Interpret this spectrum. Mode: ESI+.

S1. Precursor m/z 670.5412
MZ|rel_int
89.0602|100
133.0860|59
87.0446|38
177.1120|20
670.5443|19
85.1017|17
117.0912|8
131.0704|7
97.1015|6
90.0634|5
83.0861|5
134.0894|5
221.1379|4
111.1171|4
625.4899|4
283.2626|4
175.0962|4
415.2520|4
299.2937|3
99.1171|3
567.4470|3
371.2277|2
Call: Low-mass fragments fit 117.0912 C6H13O2+, 97.1015 C7H13+, 89.0602 C4H9O2+, 87.0446 C4H7O2+, 85.1017 C6H13+. Commonly read as 89.0602 (polyethylene glycol unit), though other structures fit. Formula: undetermined. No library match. Retention time: 353 s.

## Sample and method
Listed for the study as a whole: Homo sapiens, environmental samples
Mass spectrometer: Orbitrap (Q-Exactive)
Study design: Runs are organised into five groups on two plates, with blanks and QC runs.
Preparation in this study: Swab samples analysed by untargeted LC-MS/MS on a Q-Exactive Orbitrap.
Material: swab
